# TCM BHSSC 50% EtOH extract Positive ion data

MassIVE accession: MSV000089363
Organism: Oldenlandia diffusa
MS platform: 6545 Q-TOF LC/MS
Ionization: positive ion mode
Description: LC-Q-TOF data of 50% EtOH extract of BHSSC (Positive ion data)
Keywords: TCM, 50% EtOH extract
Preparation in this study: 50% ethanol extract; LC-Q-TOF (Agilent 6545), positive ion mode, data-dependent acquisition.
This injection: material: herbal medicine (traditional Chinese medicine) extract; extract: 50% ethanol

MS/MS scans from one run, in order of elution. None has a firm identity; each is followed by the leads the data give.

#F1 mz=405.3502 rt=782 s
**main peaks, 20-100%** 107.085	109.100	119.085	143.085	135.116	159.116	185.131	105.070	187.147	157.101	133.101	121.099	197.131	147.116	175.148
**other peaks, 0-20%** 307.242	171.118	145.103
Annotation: Candidate ion formulas, none certain: C30H45+ (score 0.52, explains 87%). Assuming C30H45+: main product ions: 307.242 C23H31+, 197.131 C15H17+, 187.147 C14H19+, 185.131 C14H17+, 175.148 C13H19+, 159.116 C12H15+, 157.101 C12H13+, 147.116 C11H15+, 143.085 C11H11+, 135.116 C10H15+, 119.085 C9H11+, 109.100 C8H13+, 107.085 C8H11+, 105.070 C8H9+.

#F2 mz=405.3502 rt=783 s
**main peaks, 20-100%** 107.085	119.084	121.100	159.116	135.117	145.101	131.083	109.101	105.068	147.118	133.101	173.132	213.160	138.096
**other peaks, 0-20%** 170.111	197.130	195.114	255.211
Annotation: Candidate ion formulas, none certain: C30H45+ (score 0.65, explains 77%). Assuming C30H45+: main product ions: 255.211 C19H27+, 197.130 C15H17+, 173.132 C13H17+, 159.116 C12H15+, 147.118 C11H15+, 145.101 C11H13+, 135.117 C10H15+, 119.084 C9H11+, 109.101 C8H13+, 107.085 C8H11+, 105.068 C8H9+.

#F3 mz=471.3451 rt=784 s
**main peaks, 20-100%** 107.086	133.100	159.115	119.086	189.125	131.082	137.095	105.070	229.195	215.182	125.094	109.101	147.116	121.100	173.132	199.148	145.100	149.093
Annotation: Ion C30H47O4+, likely [M+H]+ of C30H46O4; structure open. Estimated probability 0.71.
Peaks:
- m/z 105.070 C8H9+
- m/z 107.086 C8H11+
- m/z 109.101 C8H13+
- m/z 119.086 C9H11+
- m/z 137.095 C9H13O+
- m/z 145.100 C11H13+
- m/z 147.116 C11H15+
- m/z 173.132 C13H17+
- m/z 189.125 C13H17O+
- m/z 199.148 C15H19+
- m/z 229.195 C17H25+

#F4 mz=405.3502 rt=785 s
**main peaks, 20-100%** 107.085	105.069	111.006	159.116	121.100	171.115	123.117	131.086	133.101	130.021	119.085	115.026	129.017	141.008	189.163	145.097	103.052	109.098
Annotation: Tentative composition C30H45+. Another ion of the same compound would help confirm this. Estimated probability 0.56.
Peaks:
- m/z 105.069 C8H9+
- m/z 107.085 C8H11+
- m/z 119.085 C9H11+
- m/z 123.117 C9H15+
- m/z 131.086 C10H11+
- m/z 159.116 C12H15+
- m/z 171.115 C13H15+
- m/z 189.163 C14H21+

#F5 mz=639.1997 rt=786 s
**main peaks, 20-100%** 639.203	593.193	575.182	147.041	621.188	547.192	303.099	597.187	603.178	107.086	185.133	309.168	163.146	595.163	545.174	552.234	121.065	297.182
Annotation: Mass differences fit H2O to 621.188, C2H2O to 597.187, CH2O2 to 593.193, CH2O2 + H2O to 575.182. Fragments with one fitting formula: 107.086 C8H11+.

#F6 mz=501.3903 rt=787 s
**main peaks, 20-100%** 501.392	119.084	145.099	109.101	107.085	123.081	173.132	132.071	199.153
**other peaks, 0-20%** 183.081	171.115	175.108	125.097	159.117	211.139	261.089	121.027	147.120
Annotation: Fragments with one fitting formula: 173.132 C13H17+, 159.117 C12H15+, 125.097 C8H13O+, 109.101 C8H13+.

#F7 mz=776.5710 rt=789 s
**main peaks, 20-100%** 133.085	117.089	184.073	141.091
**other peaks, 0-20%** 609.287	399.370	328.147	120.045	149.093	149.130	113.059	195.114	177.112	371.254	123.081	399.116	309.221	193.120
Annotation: Fragments with one fitting formula: 123.081 C8H11O+.

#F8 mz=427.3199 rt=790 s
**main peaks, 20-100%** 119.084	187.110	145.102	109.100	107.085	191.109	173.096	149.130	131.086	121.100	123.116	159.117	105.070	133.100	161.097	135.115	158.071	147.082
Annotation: Fragments with one fitting formula: 159.117 C12H15+, 145.102 C11H13+, 131.086 C10H11+, 123.116 C9H15+, 105.070 C8H9+.

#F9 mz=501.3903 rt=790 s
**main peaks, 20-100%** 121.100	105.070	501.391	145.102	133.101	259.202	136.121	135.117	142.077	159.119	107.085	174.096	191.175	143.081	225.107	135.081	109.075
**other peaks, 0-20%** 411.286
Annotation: Fragments with one fitting formula: 135.117 C10H15+, 135.081 C9H11O+, 105.070 C8H9+.

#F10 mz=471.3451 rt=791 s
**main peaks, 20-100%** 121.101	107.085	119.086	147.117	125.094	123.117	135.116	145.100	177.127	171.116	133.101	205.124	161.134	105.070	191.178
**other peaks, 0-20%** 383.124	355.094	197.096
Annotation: Ion C30H47O4+, likely [M+H]+ of C30H46O4; structure open. Estimated probability 0.77.
Peaks:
- m/z 105.070 C8H9+
- m/z 107.085 C8H11+
- m/z 119.086 C9H11+
- m/z 123.117 C9H15+
- m/z 135.116 C10H15+
- m/z 145.100 C11H13+
- m/z 147.117 C11H15+
- m/z 171.116 C13H15+
- m/z 177.127 C12H17O+
- m/z 191.178 C14H23+
- m/z 197.096 C14H13O+

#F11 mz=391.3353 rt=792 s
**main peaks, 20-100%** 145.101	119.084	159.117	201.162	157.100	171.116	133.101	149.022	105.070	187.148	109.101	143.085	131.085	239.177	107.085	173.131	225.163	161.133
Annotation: Candidate ion formulas, none certain: C29H43+ (score 0.76, explains 91%). Assuming C29H43+: fragment formulas: 239.177 C18H23+, 225.163 C17H21+, 201.162 C15H21+, 187.148 C14H19+, 173.131 C13H17+, 171.116 C13H15+, 161.133 C12H17+, 159.117 C12H15+, 157.100 C12H13+, 145.101 C11H13+, 143.085 C11H11+, 131.085 C10H11+, 119.084 C9H11+, 109.101 C8H13+, 107.085 C8H11+, 105.070 C8H9+.

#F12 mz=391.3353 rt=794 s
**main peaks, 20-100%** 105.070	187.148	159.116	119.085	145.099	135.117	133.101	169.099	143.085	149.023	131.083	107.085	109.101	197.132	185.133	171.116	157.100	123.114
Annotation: Tentative composition C29H43+. Another ion of the same compound would help confirm this. Estimated probability 0.75.
Peaks:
- m/z 105.070 C8H9+
- m/z 107.085 C8H11+
- m/z 109.101 C8H13+
- m/z 119.085 C9H11+
- m/z 135.117 C10H15+
- m/z 143.085 C11H11+
- m/z 145.099 C11H13+
- m/z 157.100 C12H13+
- m/z 159.116 C12H15+
- m/z 171.116 C13H15+
- m/z 185.133 C14H17+
- m/z 187.148 C14H19+
- m/z 197.132 C15H17+ (loss of C14H26)

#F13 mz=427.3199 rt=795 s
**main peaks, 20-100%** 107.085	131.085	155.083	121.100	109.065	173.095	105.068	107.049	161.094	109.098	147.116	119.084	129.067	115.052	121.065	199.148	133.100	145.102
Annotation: Fragments with one fitting formula: 145.102 C11H13+, 131.085 C10H11+. Candidate ion formulas, none certain: C26H44NaO3+ (score 0.18, explains 100%).

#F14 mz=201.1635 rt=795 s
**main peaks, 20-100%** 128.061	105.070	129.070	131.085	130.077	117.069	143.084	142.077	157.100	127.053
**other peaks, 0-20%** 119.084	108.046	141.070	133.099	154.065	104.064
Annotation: The ion is C15H21+. May be an in-source fragment. Estimated probability 1.00.
Peaks:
- m/z 105.070 C8H9+ (loss of C7H12)
- m/z 117.069 C9H9+ (loss of C6H12)
- m/z 119.084 C9H11+ (loss of C6H10)
- m/z 129.070 C10H9+ (loss of C5H12)
- m/z 131.085 C10H11+ (loss of C5H10)
- m/z 143.084 C11H11+ (loss of C4H10)
- m/z 157.100 C12H13+ (loss of C3H8)

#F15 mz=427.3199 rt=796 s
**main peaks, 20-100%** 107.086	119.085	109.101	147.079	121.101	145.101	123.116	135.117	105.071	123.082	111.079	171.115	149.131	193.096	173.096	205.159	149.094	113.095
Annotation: Fragments with one fitting formula: 145.101 C11H13+, 135.117 C10H15+, 123.116 C9H15+, 109.101 C8H13+, 107.086 C8H11+.

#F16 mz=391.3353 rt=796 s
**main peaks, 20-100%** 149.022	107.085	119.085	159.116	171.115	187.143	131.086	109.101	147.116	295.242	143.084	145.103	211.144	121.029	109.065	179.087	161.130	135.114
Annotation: Tentative composition C29H43+. Another ion of the same compound would help confirm this. Estimated probability 0.66.
Peaks:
- m/z 107.085 C8H11+
- m/z 109.101 C8H13+
- m/z 119.085 C9H11+
- m/z 131.086 C10H11+
- m/z 143.084 C11H11+
- m/z 147.116 C11H15+
- m/z 159.116 C12H15+
- m/z 171.115 C13H15+
- m/z 295.242 C22H31+ (loss of C7H12)

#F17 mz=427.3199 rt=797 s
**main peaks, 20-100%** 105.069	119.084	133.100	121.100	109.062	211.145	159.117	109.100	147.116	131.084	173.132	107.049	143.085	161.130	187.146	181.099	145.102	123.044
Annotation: Tentative composition C28H43O3+. Estimated probability 0.53.
Peaks:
- m/z 105.069 C8H9+
- m/z 107.049 C7H7O+
- m/z 109.100 C8H13+
- m/z 119.084 C9H11+
- m/z 123.044 C7H7O2+
- m/z 131.084 C10H11+
- m/z 143.085 C11H11+
- m/z 145.102 C11H13+
- m/z 147.116 C11H15+
- m/z 159.117 C12H15+
- m/z 173.132 C13H17+
- m/z 187.146 C14H19+

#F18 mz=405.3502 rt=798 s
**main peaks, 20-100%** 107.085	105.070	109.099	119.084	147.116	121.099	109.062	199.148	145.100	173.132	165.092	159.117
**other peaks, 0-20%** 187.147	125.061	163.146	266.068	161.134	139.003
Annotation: Candidate ion formulas, none certain: C30H45+ (score 0.68, explains 69%). Assuming C30H45+: fragment formulas: 199.148 C15H19+, 187.147 C14H19+, 173.132 C13H17+, 159.117 C12H15+, 147.116 C11H15+, 145.100 C11H13+, 119.084 C9H11+, 109.099 C8H13+, 107.085 C8H11+, 105.070 C8H9+.

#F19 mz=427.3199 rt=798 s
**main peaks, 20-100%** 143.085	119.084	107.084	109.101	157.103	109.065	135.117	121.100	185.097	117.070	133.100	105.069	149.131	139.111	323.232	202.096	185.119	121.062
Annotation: Tentative composition C28H43O3+. Estimated probability 0.57.
Peaks:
- m/z 105.069 C8H9+
- m/z 107.084 C8H11+
- m/z 109.065 C7H9O+
- m/z 109.101 C8H13+
- m/z 117.070 C9H9+
- m/z 119.084 C9H11+
- m/z 135.117 C10H15+
- m/z 139.111 C9H15O+
- m/z 143.085 C11H11+
- m/z 149.131 C11H17+

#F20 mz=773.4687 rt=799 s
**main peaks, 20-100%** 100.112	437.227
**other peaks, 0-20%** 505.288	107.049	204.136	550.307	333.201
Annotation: Tentative composition C41H65N4O10+. Estimated probability 0.59.
Peaks:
- m/z 100.112 C6H14N+
- m/z 107.049 C7H7O+
- m/z 333.201 C15H29N2O6+
- m/z 550.307 C28H44N3O8+
Chance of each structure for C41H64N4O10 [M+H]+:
- Cymodepsipeptide, CC(C)=CCOc1ccc(CC2NC(=O)C(CC(C)C)OC(=O)C(C(C)C)OC(=O)C(CO)NC(=O)C(CC(C)C)NC(=O)C(CC(C)C)N(C)C2=O)cc1 0.10
- none of these 0.90

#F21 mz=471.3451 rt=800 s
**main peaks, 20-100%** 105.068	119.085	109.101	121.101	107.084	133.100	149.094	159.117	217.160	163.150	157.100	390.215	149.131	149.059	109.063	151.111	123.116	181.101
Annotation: Ion C30H47O4+, likely [M+H]+ of C30H46O4; structure open. Estimated probability 0.83.
Peaks:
- m/z 105.068 C8H9+
- m/z 107.084 C8H11+
- m/z 109.063 C7H9O+
- m/z 109.101 C8H13+
- m/z 119.085 C9H11+
- m/z 123.116 C9H15+
- m/z 149.059 C9H9O2+
- m/z 149.094 C10H13O+
- m/z 149.131 C11H17+
- m/z 151.111 C10H15O+
- m/z 157.100 C12H13+
- m/z 159.117 C12H15+
- m/z 181.101 C14H13+
Chance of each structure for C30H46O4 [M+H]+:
- enoxolone, CC1(C(=O)O)CCC2(C)CCC3(C)C(=CC(=O)C4C5(C)CCC(O)C(C)(C)C5CCC43C)C2C1 0.10
- Orbifomitellic acid, CC(C)=CCCC(C)C1CCC2(C)C3=C(CCC12C)C1(C)CCC(O)C(C)(C(=O)O)C1CC3=O (in silico) 0.08
- none of these 0.82

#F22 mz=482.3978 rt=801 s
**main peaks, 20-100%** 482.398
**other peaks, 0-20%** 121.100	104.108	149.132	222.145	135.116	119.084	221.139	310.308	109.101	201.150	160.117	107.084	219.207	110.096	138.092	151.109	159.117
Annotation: Tentative composition C32H52NO2+. Another ion of the same compound would help confirm this. Estimated probability 0.61.
Peaks:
- m/z 104.108 C5H14NO+
- m/z 107.084 C8H11+
- m/z 109.101 C8H13+
- m/z 110.096 C7H12N+
- m/z 119.084 C9H11+
- m/z 135.116 C10H15+
- m/z 138.092 C8H12NO+
- m/z 149.132 C11H17+
- m/z 159.117 C12H15+
- m/z 310.308 C20H40NO+ (loss of C12H12O)
- m/z 482.398 precursor

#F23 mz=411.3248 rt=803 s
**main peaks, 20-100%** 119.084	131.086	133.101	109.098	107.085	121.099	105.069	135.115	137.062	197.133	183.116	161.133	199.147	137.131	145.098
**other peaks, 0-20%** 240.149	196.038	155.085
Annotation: Fragments with one fitting formula: 161.133 C12H17+, 155.085 C12H11+, 131.086 C10H11+, 107.085 C8H11+, 105.069 C8H9+. Candidate ion formulas, none certain: C26H44NaO2+ (score 0.09, explains 92%).

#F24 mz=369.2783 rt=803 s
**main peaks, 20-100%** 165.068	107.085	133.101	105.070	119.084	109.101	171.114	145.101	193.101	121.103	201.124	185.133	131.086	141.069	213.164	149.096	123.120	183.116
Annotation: Tentative composition C25H37O2+. Estimated probability 0.81.
Peaks:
- m/z 105.070 C8H9+
- m/z 107.085 C8H11+
- m/z 109.101 C8H13+
- m/z 119.084 C9H11+
- m/z 131.086 C10H11+
- m/z 141.069 C11H9+
- m/z 145.101 C11H13+
- m/z 149.096 C10H13O+
- m/z 165.068 C13H9+
- m/z 183.116 C14H15+ (loss of C11H22O2)
- m/z 185.133 C14H17+ (loss of C11H20O2)
- m/z 193.101 C15H13+ (loss of C10H24O2)
- m/z 213.164 C16H21+ (loss of C9H16O2)

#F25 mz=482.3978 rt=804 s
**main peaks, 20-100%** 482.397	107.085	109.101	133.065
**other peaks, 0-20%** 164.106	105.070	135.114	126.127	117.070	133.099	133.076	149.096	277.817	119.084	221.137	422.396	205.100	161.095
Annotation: Fragments with one fitting formula: 126.127 C8H16N+, 117.070 C9H9+, 109.101 C8H13+, 107.085 C8H11+, 105.070 C8H9+.
